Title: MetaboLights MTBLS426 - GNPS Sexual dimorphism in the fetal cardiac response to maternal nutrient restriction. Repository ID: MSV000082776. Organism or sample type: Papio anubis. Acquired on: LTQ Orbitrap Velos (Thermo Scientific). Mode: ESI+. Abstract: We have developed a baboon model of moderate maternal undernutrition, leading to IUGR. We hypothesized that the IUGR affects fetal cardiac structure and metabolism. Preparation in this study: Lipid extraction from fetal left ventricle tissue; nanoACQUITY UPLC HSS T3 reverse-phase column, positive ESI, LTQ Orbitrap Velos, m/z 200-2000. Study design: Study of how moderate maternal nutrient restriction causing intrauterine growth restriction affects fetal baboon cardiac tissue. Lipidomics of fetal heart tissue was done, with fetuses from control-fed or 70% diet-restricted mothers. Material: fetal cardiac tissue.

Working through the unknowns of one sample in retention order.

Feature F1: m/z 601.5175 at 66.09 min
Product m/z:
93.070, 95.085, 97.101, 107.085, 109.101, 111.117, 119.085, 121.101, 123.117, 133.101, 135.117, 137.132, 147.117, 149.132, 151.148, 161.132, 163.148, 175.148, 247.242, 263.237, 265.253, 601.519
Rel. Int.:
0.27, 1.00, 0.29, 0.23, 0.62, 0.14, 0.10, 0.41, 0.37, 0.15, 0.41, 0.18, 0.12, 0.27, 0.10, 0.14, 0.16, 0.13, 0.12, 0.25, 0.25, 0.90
C39H69O4+; most likely C39H70O5 as [M+H-H2O]+. No structure assigned.
Peak assignments: 93.070 C7H9+; 95.085 C7H11+; 97.101 C7H13+; 107.085 C8H11+; 109.101 C8H13+; 111.117 C8H15+; 119.085 C9H11+; 121.101 C9H13+; 123.117 C9H15+; 133.101 C10H13+; 135.117 C10H15+; 137.132 C10H17+; 147.117 C11H15+; 149.132 C11H17+; 151.148 C11H19+; 161.132 C12H17+; 163.148 C12H19+; 175.148 C13H19+; 247.242 C18H31+; 263.237 C18H31O+; 265.253 C18H33O+; 601.519 C39H69O4+ (precursor)

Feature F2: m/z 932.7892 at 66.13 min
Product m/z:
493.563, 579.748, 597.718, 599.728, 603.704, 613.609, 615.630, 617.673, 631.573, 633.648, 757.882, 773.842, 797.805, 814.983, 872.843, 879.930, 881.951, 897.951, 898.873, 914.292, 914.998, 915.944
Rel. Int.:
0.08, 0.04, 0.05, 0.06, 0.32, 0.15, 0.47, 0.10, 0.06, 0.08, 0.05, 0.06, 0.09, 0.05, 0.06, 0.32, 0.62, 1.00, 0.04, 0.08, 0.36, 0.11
Composition C57H106NO8+; not identified further. This scan alone may not settle the call. Some main peaks are unassigned, so the spectrum may be mixed.

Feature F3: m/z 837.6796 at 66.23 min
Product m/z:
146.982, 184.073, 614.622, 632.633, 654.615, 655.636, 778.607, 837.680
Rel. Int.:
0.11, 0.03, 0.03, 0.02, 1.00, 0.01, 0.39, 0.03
Likely the lipid SM 42:1;O2 (C47H95N2O6P, [M+Na]+).
Peak assignments: 146.982 C2H5NaO4P+; 778.607 C44H86NNaO6P+; 837.680 C47H95N2NaO6P+ (precursor)

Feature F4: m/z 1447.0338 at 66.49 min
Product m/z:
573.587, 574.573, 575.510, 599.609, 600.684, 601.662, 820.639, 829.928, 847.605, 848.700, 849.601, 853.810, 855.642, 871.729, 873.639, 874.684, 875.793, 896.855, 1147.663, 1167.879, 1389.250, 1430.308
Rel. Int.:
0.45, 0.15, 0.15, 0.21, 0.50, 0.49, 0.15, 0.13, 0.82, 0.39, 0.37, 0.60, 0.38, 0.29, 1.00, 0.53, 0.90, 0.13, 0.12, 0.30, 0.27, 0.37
Tentative composition C79H150NO17P2+. Some main peaks are unassigned, so the spectrum may be mixed.

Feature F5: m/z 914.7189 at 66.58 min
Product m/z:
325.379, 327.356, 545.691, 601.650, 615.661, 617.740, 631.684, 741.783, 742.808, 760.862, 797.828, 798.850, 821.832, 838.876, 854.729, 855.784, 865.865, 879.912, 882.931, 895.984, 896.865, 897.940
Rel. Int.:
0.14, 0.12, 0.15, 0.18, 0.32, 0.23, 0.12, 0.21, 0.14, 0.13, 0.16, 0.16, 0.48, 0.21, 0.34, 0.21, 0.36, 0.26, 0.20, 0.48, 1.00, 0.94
Tentative composition C59H96NO6+. This scan alone may not settle the call. Some main peaks are unassigned, so the spectrum may be mixed.

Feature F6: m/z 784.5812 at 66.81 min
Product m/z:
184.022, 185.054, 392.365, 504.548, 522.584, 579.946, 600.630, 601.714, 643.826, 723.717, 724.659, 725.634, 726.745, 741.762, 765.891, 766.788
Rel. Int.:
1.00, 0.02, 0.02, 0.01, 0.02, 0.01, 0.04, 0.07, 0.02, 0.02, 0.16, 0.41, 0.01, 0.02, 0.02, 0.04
Tentative composition C44H83NO8P+. This scan alone may not settle the call.

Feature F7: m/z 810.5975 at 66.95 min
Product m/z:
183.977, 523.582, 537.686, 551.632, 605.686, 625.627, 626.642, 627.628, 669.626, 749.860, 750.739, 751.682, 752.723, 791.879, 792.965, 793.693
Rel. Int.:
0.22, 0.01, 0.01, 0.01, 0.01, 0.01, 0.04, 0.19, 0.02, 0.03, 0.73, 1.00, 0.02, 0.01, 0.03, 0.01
Tentative composition C46H85NO8P+. Some main peaks are unassigned, so the spectrum may be mixed.

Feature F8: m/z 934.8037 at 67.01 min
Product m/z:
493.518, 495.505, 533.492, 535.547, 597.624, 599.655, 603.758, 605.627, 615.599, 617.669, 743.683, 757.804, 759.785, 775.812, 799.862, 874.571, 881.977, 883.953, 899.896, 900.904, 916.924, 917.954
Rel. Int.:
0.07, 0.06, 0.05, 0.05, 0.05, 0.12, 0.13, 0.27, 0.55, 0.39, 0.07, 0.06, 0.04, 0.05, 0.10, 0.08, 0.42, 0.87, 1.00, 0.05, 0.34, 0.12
Tentative composition C57H108NO8+. This scan alone may not settle the call. Some main peaks are unassigned, so the spectrum may be mixed.

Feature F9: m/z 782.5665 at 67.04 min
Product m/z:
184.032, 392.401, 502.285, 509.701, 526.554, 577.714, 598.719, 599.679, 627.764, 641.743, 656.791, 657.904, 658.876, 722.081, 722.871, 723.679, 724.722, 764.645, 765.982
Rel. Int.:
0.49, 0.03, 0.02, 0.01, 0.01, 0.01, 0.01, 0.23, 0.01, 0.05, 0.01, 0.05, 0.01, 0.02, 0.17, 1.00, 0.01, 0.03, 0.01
Tentative composition C44H81NO8P+. Some main peaks are unassigned, so the spectrum may be mixed.

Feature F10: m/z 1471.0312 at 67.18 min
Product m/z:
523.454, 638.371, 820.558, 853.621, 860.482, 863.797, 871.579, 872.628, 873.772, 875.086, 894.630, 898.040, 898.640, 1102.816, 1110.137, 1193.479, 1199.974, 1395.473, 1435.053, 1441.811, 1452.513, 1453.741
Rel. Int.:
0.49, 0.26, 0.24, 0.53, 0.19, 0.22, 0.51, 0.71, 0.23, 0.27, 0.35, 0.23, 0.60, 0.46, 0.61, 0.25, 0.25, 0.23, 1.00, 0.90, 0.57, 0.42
Tentative composition C81H150NO17P2+. This scan alone may not settle the call. Some main peaks are unassigned, so the spectrum may be mixed.

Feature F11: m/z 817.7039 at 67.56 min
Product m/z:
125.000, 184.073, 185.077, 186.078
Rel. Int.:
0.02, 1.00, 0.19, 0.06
Tentative composition C47H96N2O6P+. The selected precursor is its M+2 isotope peak.

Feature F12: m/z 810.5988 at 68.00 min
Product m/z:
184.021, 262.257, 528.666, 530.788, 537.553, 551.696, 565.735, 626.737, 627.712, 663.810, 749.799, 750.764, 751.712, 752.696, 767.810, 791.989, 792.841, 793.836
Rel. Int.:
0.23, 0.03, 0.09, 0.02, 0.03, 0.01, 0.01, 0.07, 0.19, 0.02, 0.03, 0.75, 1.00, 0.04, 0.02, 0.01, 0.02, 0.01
Tentative composition C46H85NO8P+. Some main peaks are unassigned, so the spectrum may be mixed.

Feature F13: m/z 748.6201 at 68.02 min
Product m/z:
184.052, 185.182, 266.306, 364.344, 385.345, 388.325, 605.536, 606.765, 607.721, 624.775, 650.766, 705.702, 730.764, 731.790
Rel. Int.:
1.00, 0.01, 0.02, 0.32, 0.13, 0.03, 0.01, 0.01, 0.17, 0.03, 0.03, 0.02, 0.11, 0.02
Likely the lipid PC O-34:0 (C42H86NO7P, [M+H]+).
Peak assignments: 385.345 C27H45O+

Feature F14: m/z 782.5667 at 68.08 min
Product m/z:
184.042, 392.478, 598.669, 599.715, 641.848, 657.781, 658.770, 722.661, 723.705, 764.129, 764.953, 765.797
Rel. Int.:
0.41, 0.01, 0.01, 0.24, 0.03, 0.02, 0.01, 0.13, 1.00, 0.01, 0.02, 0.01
Tentative composition C44H81NO8P+. Some main peaks are unassigned, so the spectrum may be mixed.

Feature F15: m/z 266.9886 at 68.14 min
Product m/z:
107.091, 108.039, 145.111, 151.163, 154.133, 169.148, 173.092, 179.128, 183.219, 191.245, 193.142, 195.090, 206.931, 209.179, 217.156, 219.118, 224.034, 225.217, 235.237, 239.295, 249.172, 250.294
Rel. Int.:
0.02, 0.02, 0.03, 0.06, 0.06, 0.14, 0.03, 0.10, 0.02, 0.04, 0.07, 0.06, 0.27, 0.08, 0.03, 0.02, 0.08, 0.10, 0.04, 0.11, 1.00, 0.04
Reads as inorganic or metal-containing ion. This scan alone may not settle the call.

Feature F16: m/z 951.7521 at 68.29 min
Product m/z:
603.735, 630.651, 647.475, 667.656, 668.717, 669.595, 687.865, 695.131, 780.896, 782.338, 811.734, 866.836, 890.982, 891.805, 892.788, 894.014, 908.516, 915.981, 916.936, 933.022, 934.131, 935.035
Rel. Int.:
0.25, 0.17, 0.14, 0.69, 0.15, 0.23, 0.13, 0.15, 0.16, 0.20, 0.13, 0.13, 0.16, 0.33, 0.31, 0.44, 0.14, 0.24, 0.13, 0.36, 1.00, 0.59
Tentative composition C55H104N2O8P+.

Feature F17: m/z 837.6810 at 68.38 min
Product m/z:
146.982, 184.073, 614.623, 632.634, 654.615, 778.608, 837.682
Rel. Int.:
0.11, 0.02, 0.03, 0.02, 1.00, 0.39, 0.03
Likely the lipid SM 42:1;O2 (C47H95N2O6P, [M+Na]+).
Peak assignments: 146.982 C2H5NaO4P+; 778.608 C44H86NNaO6P+; 837.682 C47H95N2NaO6P+ (precursor)

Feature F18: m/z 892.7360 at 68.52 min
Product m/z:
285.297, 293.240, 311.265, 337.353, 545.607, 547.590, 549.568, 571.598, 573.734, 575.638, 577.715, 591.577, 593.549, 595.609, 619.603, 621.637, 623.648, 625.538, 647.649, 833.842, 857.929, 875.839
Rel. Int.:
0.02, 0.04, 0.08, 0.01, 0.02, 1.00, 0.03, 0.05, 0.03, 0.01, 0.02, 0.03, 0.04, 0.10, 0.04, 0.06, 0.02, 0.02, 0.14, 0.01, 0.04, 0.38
Tentative composition C57H98NO6+.

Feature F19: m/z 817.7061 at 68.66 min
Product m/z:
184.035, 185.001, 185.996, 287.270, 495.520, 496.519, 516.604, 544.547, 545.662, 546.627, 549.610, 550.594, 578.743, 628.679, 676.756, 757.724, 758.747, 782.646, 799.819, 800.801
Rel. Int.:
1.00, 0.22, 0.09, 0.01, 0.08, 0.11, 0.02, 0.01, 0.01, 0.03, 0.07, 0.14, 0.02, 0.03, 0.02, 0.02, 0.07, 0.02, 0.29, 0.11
Tentative composition C47H96N2O6P+. The selected precursor is its M+2 isotope peak.

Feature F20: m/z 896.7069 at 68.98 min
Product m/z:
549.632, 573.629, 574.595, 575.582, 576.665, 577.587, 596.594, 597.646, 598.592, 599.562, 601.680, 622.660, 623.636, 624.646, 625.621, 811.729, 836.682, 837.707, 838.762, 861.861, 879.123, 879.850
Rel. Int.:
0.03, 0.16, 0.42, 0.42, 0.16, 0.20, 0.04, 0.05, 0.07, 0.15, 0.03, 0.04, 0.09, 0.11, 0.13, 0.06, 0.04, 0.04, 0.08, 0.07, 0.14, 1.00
Tentative composition C52H99NO8P+. This scan alone may not settle the call.

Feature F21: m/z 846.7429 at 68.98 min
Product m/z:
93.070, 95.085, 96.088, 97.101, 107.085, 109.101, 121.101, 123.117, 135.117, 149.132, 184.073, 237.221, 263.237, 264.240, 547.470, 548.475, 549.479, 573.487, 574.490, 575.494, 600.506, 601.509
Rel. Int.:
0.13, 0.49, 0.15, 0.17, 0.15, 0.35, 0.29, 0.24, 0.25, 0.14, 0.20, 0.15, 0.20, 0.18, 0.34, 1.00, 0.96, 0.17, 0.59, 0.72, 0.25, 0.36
Tentative composition C53H98NO6+. The selected precursor is its M+2 isotope peak.

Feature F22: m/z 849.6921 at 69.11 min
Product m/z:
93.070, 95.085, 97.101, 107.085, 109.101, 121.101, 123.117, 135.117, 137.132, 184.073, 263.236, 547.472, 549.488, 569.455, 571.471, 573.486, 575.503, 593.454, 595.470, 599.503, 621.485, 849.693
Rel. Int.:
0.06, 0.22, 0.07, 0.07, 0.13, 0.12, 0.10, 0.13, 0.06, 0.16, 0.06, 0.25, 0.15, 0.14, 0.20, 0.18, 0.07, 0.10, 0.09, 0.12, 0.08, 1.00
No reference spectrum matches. No confident formula. Low-mass fragments fit 137.132 C10H17+, 135.117 C10H15+, 123.117 C9H15+, 121.101 C9H13+, 109.101 C8H13+, 107.085 C8H11+, 97.101 C7H13+, 95.085 C7H11+, 93.070 C7H9+.
